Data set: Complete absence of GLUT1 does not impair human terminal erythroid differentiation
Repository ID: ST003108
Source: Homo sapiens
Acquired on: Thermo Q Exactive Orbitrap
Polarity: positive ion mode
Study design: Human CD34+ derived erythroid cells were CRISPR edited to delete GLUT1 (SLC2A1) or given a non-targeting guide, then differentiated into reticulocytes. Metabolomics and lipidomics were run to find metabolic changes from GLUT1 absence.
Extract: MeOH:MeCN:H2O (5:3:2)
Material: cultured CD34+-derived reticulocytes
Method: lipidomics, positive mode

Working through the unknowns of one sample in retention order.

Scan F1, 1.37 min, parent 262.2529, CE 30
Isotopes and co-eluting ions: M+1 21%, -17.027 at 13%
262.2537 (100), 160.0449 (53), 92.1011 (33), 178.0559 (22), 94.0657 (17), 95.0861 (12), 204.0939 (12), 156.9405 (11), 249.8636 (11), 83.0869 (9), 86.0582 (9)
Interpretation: The ion is C18H32N+. A better scan would help confirm this. Much of the strong signal is not assigned to this ion.

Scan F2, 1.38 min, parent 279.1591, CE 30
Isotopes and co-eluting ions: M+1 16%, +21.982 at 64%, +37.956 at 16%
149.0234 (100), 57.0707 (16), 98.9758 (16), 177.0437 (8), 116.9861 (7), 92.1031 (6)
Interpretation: [M+H]+ of C16H22O4; best candidate, uncertain: MEHP, CCCCC(CC)COC(=O)c1ccccc1C(=O)O. Class: Benzene and substituted derivatives.
Ranked candidates for C16H22O4 [M+H]+: MEHP, CCCCC(CC)COC(=O)c1ccccc1C(=O)O (55%); Dibutyl phthalate, CCCCOC(=O)c1ccccc1C(=O)OCCCC (8%); Octyl hydrogen phthalate, CCCCCCCCOC(=O)c1ccccc1C(=O)O (6%); Diisobutyl phthalate, CC(C)COC(=O)c1ccccc1C(=O)OCC(C)C (4%); something else (27%)
Peaks: 57.0707: C4H9+; 149.0234: C8H5O3+

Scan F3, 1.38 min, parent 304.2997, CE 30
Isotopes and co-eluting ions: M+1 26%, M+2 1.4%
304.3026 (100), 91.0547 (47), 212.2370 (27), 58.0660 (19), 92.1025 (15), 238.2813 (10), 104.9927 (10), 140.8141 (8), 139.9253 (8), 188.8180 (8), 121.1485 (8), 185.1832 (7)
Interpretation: Candidate ion formulas, none certain: C21H38N+ 0.74. Assuming C21H38N+: fragments: 212.2370 C14H30N+, 91.0547 C7H7+, 58.0660 C3H8N+.

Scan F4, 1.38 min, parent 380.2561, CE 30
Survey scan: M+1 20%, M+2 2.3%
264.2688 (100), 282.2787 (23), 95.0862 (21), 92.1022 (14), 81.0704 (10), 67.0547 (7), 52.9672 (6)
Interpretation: Likely the lipid SPBP 18:1;O2 (C18H38NO5P, [M+H]+). Much of the strong signal is not assigned to this ion.

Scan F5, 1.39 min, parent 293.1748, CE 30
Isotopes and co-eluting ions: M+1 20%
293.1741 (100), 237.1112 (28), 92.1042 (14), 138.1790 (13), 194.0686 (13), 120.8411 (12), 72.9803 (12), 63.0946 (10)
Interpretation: The ion is C17H25O4+. A better scan would help confirm this.

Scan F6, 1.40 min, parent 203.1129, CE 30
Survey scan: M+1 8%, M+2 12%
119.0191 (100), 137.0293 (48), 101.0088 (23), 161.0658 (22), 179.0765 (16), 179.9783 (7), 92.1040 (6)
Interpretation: Probably not a sample metabolite as such: magnesium adduct ion, MgC8H19O4+.

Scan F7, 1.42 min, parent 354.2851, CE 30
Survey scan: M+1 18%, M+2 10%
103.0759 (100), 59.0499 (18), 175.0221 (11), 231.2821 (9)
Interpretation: Best ion formula, uncertain: C17H40NO6+.
Peaks: 59.0499: C3H7O+; 103.0759: C5H11O2+

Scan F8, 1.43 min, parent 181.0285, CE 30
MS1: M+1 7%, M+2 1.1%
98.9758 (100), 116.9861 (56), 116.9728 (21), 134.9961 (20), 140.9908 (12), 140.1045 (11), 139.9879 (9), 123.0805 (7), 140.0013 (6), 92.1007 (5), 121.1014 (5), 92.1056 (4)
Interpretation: Reads as inorganic or metal-containing ion.

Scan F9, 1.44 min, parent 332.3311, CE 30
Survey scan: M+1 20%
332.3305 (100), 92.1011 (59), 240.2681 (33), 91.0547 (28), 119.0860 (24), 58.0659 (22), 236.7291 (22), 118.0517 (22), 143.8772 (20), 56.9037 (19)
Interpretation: The ion is C23H42N+.

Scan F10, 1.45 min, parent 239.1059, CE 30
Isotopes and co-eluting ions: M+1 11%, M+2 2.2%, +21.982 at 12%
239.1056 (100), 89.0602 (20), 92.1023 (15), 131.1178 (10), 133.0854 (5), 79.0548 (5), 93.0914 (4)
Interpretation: [M+H]+ of C8H18N2O4S; best candidate, uncertain: 4-(2-Hydroxyethyl)-1-piperazineethanesulfonic acid, O=S(=O)(O)CCN1CCN(CCO)CC1. A better scan would help confirm this.
Ranked candidates for C8H18N2O4S [M+H]+: 4-(2-Hydroxyethyl)-1-piperazineethanesulfonic acid, O=S(=O)(O)CCN1CCN(CCO)CC1 (51%); something else (49%)
Peaks: 79.0548: C6H7+; 89.0602: C4H9O2+; 131.1178: C6H15N2O+; 133.0854: C6H13O3+; 239.1056: precursor

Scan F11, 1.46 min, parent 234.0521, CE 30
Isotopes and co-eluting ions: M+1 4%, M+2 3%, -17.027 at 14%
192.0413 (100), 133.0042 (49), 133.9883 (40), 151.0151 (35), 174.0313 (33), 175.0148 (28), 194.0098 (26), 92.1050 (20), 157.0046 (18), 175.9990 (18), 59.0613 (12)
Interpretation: Neutral losses: C2H2O to 192.0413, C2H4O2 to 174.0313.

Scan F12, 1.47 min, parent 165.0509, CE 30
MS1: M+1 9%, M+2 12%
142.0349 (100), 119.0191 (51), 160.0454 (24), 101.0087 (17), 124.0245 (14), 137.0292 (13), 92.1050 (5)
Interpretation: Probably not a sample metabolite as such: magnesium adduct ion, MgC6H9N2O2+.

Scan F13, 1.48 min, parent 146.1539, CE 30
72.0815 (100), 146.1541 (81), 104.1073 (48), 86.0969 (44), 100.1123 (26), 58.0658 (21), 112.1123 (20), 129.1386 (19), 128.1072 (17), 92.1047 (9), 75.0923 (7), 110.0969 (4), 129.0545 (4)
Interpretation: Ion C8H20NO+, likely [M+H]+ of C8H19NO; structure open. Class: Organonitrogen compounds. The spectrum may be mixed.
Peaks: 58.0658: C3H8N+ (C5H12O lost); 72.0815: C4H10N+ (C4H10O lost); 86.0969: C5H12N+ (C3H8O lost); 100.1123: C6H14N+ (C2H6O lost); 104.1073: C5H14NO+ (C3H6 lost); 112.1123: C7H14N+ (CH6O lost); 146.1541: precursor

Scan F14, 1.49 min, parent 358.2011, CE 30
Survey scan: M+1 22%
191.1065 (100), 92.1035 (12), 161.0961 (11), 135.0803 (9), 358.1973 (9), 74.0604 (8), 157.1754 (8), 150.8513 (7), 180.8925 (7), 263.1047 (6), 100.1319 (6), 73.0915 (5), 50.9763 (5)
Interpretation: [M+NH4]+ of C21H24O4, probably Bisphenol A diglycidyl ether, CC(C)(c1ccc(OCC2CO2)cc1)c1ccc(OCC2CO2)cc1. Class: Benzene and substituted derivatives. A better scan would help confirm this.
Ranked candidates for C21H24O4 [M+NH4]+: Bisphenol A diglycidyl ether, CC(C)(c1ccc(OCC2CO2)cc1)c1ccc(OCC2CO2)cc1 (87%); something else (13%)
Peaks: 135.0803: C9H11O+; 161.0961: C11H13O+; 191.1065: C12H15O2+ from *C(C)(C)c1ccc(OCC2CO2)cc1

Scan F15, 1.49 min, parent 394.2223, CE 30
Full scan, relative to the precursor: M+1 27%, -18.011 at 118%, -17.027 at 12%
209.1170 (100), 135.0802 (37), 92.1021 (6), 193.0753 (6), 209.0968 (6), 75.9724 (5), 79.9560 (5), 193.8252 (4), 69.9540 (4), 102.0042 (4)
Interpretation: [M+NH4]+ of C21H28O6, probably Bisphenol A bis(2,3-dihydroxypropyl) ether, CC(C)(c1ccc(OCC(O)CO)cc1)c1ccc(OCC(O)CO)cc1. Class: Benzene and substituted derivatives. A better scan would help confirm this.
Ranked candidates for C21H28O6 [M+NH4]+: Bisphenol A bis(2,3-dihydroxypropyl) ether, CC(C)(c1ccc(OCC(O)CO)cc1)c1ccc(OCC(O)CO)cc1 (79%); something else (21%)
Peaks: 135.0802: C9H11O+; 209.0968: C15H13O+; 209.1170: C12H17O3+ from *C(C)(C)c1ccc(OCC(O)CO)cc1

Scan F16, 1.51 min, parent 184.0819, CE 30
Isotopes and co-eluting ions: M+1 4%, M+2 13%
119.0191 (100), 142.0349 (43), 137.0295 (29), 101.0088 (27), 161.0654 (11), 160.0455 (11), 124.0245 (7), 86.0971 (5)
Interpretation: Probably not a sample metabolite as such: magnesium adduct ion, MgC7H14NO3+.

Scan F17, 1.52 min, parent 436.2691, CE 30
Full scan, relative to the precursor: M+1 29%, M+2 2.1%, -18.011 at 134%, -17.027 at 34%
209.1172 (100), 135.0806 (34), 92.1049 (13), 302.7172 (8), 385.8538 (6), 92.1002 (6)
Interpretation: [M+NH4]+ of C24H34O6, probably CC(C)OCC(O)COc1ccc(C(C)(C)c2ccc(OCC(O)CO)cc2)cc1. Class: Benzene and substituted derivatives.
Ranked candidates for C24H34O6 [M+NH4]+: CC(C)OCC(O)COc1ccc(C(C)(C)c2ccc(OCC(O)CO)cc2)cc1 (77%); something else (23%)
Peaks: 135.0806: C9H11O+; 209.1172: C12H17O3+

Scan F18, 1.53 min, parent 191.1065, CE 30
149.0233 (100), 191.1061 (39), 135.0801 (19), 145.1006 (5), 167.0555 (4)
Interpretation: The ion is C12H15O2+. This ion alone may not settle the call. Much of the strong signal is not assigned to this ion. The spectrum may be mixed.

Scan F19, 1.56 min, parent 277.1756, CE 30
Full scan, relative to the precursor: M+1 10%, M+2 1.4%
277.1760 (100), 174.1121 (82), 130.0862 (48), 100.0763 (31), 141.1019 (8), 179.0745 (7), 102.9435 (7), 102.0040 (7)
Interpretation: Best ion formula, uncertain: C12H25N2O5+. This spectrum alone may not be enough to confirm it.
Peaks: 100.0763: C5H10NO+; 130.0862: C6H12NO2+; 141.1019: C7H13N2O+; 174.1121: C8H16NO3+; 277.1760: precursor

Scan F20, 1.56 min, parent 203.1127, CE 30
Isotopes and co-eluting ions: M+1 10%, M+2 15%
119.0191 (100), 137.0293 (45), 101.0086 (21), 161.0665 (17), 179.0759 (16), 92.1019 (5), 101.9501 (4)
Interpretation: Probably not a sample metabolite as such: magnesium adduct ion, MgC8H19O4+.

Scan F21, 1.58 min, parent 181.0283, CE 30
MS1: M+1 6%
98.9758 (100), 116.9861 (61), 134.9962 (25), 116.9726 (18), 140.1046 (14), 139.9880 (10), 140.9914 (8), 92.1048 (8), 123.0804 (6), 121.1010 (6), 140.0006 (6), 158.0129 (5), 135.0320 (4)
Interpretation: Reads as inorganic or metal-containing ion.

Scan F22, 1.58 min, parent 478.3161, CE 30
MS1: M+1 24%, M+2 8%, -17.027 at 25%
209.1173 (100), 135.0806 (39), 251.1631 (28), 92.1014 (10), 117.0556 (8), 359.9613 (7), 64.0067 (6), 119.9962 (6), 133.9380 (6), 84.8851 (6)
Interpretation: Ion C27H44NO6+, likely [M+NH4]+ of C27H40O6; structure open. Class: Benzene and substituted derivatives. A better scan would help confirm this.
Ranked candidates for C27H40O6 [M+NH4]+: CC(C)OCC(O)COc1ccc(C(C)(C)c2ccc(OCC(O)COC(C)C)cc2)cc1 (29%); something else (71%)
Peaks: 117.0556: C5H9O3+; 135.0806: C9H11O+; 209.1173: C12H17O3+

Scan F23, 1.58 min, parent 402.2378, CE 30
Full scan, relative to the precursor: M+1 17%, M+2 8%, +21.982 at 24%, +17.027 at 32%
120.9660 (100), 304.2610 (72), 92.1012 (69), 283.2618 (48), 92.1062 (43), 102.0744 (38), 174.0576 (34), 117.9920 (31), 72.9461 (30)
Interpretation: Best ion formula, uncertain: C18H38NNaO5P+. Much of the strong signal is not assigned to this ion.

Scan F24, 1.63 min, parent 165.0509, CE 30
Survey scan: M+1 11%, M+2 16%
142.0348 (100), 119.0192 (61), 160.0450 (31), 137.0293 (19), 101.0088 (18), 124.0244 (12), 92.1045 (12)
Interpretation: Probably not a sample metabolite as such: magnesium adduct ion, MgC6H9N2O2+.

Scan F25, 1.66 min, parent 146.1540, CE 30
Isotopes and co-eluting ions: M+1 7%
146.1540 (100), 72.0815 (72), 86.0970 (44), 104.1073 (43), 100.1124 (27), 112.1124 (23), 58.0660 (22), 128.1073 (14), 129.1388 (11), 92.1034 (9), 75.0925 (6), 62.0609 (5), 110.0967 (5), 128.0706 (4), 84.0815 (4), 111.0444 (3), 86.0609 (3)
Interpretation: Ion C8H20NO+, likely [M+H]+ of C8H19NO; structure open. Class: Organonitrogen compounds.
Peaks: 58.0660: C3H8N+ (C5H12O lost); 62.0609: C2H8NO+ (C6H12 lost); 72.0815: C4H10N+ (C4H10O lost); 84.0815: C5H10N+ (C3H10O lost); 86.0970: C5H12N+ (C3H8O lost); 100.1124: C6H14N+ (C2H6O lost); 104.1073: C5H14NO+ (C3H6 lost); 112.1124: C7H14N+ (CH6O lost); 146.1540: precursor
